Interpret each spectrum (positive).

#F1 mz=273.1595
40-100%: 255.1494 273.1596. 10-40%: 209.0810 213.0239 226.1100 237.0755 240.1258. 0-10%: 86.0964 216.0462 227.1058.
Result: Ion formula probably C16H21N2O2+. Elutes at 7.8 min.
Peak formulas, by exact mass: 273.1596 C16H21N2O2+ precursor | 255.1494 C16H19N2O+ loss of H2O | 240.1258 C15H16N2O+• | 227.1058 C15H15O2+ loss of CH6N2 | 226.1100 C14H14N2O+• | 86.0964 C5H12N+

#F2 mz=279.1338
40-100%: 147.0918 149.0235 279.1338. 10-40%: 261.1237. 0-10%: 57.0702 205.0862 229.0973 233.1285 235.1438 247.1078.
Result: Ion formula probably C14H19N2O4+. This spectrum alone may not be enough to confirm it. Elutes at 7.9 min.
Peak formulas, by exact mass: 279.1338 C14H19N2O4+ precursor | 261.1237 C14H17N2O3+ loss of H2O | 247.1078 C13H15N2O3+ loss of CH4O | 149.0235 C8H5O3+ | 147.0918 C9H11N2+

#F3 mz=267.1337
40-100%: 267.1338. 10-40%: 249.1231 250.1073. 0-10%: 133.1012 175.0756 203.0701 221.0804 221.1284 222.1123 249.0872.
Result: Ion formula probably C13H19N2O4+. Elutes at 7.9 min.
Peak formulas, by exact mass: 267.1338 C13H19N2O4+ precursor | 250.1073 C13H16NO4+ loss of NH3 | 249.1231 C13H17N2O3+ loss of H2O | 222.1123 C12H16NO3+ loss of CH3NO | 221.1284 C12H17N2O2+ loss of CH2O2 | 221.0804 C12H13O4+ loss of CH6N2 | 203.0701 C12H11O3+ loss of CH8N2O | 175.0756 C11H11O2+ loss of C2H8N2O2 | 133.1012 C10H13+

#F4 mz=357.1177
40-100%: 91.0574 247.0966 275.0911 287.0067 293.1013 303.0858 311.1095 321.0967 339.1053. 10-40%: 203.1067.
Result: Mass differences fit 2 H2O to 321.0967, 3 H2O to 303.0858, CH2O2 + H2O to 293.1013. No formula scored well. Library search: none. Elutes at 8.0 min.

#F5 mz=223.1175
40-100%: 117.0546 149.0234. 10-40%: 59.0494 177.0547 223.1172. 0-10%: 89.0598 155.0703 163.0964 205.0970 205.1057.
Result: Ion C9H19O6+, likely [M+H]+ of C9H18O6; structure open. Elutes at 8.0 min.

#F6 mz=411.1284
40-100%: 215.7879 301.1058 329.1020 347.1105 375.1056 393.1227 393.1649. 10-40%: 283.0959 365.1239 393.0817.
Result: Ion C19H23O10+, likely [M+H]+ of C19H22O10; structure open. Elutes at 8.0 min.
Peak formulas, by exact mass: 365.1239 C18H21O8+ loss of CH2O2 | 329.1020 C18H17O6+ loss of CH6O4 | 283.0959 C17H15O4+

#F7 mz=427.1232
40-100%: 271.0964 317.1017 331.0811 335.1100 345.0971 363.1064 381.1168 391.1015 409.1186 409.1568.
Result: Ion C19H23O11+, likely [M+H]+ of C19H22O11; structure open. Elutes at 8.0 min.
Peak formulas, by exact mass: 391.1015 C19H19O9+ loss of 2 H2O | 345.0971 C18H17O7+ loss of CH6O4 | 331.0811 C17H15O7+ loss of C2H8O4 | 317.1017 C17H17O6+ | 271.0964 C16H15O4+

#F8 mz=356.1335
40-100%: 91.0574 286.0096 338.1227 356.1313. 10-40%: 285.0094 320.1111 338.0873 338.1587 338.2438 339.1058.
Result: Mass differences fit H2O to 338.1227. No formula scored well. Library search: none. Elutes at 8.1 min.

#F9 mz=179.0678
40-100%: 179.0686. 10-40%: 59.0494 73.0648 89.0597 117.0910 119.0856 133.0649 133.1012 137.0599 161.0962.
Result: The ion is C8H12NaO3+. Another ion of the same compound would help confirm this. Elutes at 8.3 min.

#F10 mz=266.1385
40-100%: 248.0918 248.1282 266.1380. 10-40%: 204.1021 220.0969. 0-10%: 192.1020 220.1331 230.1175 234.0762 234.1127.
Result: Likely calcium adduct ion: CaC11H25NO2Na+. Elutes at 8.3 min.

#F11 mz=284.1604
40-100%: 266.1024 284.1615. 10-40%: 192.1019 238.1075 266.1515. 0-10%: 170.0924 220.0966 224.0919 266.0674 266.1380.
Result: Small ions: 170.0924 C7H12N3O2+. No formula scored well. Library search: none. Elutes at 8.3 min.

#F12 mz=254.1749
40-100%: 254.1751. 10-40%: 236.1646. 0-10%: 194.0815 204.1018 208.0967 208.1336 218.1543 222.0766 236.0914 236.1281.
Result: The ion is C14H24NO3+. Another ion of the same compound would help confirm this. Elutes at 8.3 min.

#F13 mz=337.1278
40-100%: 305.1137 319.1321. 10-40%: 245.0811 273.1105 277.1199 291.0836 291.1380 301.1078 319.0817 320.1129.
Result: Mass differences fit 2 H2O to 301.1078. No formula scored well. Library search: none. Elutes at 8.4 min.

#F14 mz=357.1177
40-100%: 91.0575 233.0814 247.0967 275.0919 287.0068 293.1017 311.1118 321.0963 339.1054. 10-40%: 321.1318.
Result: Ion C16H21O9+, likely [M+H]+ of C16H20O9; structure open. Elutes at 8.5 min.
Possible structures for C16H20O9 [M+H]+ (probability): Veranisatin B, COC(=O)C1(O)C2CC3(C(C)CCC3(O)C13COC3=O)C(O)C(=O)O2 0.10 | none of these 0.90
Peak formulas, by exact mass: 321.0963 C16H17O7+ loss of 2 H2O | 311.1118 C15H19O7+ loss of CH2O2 | 293.1017 C15H17O6+ loss of CH2O2 + H2O | 275.0919 C15H15O5+ loss of CH6O4 | 247.0967 C14H15O4+ | 233.0814 C13H13O4+

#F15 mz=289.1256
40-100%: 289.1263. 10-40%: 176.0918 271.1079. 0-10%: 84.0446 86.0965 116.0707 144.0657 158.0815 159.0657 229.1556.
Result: Small ions: 144.0657 C6H10NO3+, 116.0707 C5H10NO2+, 86.0965 C5H12N+. Possible markers: 86.0965 (leucine or isoleucine immonium). No formula scored well. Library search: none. Elutes at 8.8 min.

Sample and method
Source given for the study: environmental samples
Method: laboratory 24
Material: algae extract 5% in marine DOM
Extract: PPL solid-phase extraction
Study: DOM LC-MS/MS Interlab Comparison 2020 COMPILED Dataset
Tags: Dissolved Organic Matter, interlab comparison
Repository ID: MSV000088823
